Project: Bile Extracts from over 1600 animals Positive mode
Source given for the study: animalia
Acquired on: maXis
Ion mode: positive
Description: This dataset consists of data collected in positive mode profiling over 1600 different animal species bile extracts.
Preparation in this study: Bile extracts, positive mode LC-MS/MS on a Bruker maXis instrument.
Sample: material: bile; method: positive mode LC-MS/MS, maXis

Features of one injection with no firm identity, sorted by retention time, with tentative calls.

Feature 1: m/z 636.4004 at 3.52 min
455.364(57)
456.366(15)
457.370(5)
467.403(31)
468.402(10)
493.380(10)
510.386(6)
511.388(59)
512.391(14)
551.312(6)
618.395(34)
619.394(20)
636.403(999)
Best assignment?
Ranked ion formulas (unconfirmed): C35H59NO7P+ (score 0.25, explains 100%). Neutral losses: H2O to 618.395.

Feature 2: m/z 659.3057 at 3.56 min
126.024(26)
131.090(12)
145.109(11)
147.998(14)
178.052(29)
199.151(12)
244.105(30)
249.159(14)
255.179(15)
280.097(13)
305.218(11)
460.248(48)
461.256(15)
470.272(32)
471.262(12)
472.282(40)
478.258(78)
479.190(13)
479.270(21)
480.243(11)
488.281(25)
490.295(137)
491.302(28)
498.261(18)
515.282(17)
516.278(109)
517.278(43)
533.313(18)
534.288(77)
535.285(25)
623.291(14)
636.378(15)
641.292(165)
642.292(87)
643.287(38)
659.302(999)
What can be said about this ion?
Ranked ion formulas (unconfirmed): C36H43N4O8+ (score 0.24, explains 90%).

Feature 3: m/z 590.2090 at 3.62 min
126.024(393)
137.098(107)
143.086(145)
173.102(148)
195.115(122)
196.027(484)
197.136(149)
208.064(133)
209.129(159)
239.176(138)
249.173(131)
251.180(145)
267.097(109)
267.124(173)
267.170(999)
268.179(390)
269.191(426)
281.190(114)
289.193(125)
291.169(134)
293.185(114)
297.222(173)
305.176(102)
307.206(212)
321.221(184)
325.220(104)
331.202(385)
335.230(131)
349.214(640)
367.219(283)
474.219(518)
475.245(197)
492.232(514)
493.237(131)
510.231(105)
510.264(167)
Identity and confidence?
Neutral losses: H3PO4 to 492.232. Small ions: 143.086 C11H11+.

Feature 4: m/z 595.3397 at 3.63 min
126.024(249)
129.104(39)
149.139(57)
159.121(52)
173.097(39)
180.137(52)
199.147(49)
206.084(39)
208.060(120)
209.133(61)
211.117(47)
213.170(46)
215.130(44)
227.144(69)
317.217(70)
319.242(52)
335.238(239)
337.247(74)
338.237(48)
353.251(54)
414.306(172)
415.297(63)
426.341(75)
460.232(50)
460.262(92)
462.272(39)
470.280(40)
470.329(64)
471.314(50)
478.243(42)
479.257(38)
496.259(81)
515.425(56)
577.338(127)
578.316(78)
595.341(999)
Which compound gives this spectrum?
Neutral losses: NH3 to 578.316. Small ions: 149.139 C5H17N4O+, 129.104 C6H13N2O+.

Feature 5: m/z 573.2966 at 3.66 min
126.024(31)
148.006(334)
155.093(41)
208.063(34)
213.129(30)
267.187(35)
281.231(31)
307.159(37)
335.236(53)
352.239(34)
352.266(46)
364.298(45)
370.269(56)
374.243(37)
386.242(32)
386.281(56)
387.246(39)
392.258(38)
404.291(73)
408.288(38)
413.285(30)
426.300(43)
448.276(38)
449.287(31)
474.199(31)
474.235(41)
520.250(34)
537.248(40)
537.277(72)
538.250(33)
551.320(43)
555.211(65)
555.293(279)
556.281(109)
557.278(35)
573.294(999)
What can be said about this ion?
Neutral losses: H2O to 555.293, 2 H2O to 537.277.

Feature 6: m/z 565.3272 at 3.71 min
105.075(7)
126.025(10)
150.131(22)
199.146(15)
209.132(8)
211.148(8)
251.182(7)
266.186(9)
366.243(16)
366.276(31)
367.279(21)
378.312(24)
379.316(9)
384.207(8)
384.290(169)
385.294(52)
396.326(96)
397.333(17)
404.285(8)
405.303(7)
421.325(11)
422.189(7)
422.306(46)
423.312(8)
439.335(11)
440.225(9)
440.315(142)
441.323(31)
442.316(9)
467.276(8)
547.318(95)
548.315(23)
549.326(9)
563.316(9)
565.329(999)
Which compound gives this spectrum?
Ranked ion formulas (unconfirmed): C33H45N2O6+ (score 0.22, explains 87%). Neutral losses: H2O to 547.318.

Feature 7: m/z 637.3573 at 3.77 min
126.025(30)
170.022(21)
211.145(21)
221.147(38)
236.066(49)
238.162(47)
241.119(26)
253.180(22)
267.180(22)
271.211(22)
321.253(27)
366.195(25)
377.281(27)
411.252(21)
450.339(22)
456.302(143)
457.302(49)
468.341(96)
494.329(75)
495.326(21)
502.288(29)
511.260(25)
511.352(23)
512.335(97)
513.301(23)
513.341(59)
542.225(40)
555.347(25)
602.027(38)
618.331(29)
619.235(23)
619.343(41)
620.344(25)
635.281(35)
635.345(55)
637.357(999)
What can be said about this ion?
Ranked ion formulas (unconfirmed): C35H49N4O7+ (score 0.12, explains 79%).

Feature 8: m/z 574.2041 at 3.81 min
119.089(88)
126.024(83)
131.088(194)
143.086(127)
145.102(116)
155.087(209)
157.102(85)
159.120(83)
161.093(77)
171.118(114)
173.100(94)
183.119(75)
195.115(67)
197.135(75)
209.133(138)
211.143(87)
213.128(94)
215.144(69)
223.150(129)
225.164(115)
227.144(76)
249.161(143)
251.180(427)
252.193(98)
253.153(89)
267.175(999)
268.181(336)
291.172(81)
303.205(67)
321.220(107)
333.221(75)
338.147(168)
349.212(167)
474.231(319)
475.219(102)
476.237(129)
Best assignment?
Small ions: 157.102 C12H13+, 143.086 C11H11+.

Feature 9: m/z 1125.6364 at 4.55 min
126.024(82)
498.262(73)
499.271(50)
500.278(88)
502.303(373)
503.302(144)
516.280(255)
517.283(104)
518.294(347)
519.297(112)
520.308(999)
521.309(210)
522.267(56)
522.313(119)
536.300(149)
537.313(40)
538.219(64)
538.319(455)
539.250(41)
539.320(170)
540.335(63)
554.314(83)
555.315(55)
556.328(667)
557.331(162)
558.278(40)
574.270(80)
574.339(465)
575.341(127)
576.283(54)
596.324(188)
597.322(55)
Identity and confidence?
Tentative composition C52H100N2NaO18P2+. This ion alone may not settle the call. Much of the strong signal is not assigned to this ion.

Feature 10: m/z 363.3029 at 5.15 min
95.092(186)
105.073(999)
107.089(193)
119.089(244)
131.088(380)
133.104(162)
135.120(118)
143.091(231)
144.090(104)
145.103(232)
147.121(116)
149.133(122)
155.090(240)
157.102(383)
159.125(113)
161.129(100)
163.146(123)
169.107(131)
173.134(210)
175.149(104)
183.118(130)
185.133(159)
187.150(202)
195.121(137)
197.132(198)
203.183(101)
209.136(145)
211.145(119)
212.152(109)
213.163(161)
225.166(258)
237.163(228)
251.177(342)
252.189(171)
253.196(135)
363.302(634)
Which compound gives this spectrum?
Tentative composition C27H39+. Possibly formed in the source. Much of the strong signal is not assigned to this ion.

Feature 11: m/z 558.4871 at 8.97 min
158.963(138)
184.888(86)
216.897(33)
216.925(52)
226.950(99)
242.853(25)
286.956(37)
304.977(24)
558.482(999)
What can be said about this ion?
Tentative composition C36H64NO3+. A better scan would help confirm this.

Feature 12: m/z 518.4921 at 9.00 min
135.006(59)
177.038(46)
226.954(73)
250.251(75) C17H32N+
251.258(93)
262.251(999) C18H32N+
263.254(280)
264.254(70)
269.869(55)
280.261(118) C18H34NO+
281.236(44)
281.271(69)
What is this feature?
Tentatively the lipid Cer 34:2;O2 (C34H65NO3, [M+H-H2O]+). A better scan would help confirm this. (p = 0.57)

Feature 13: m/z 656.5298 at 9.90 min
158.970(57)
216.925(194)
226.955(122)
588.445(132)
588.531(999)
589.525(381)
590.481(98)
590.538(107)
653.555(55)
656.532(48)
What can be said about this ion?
Reads as inorganic or metal-containing ion. A better scan would help confirm this. (p = 0.76)
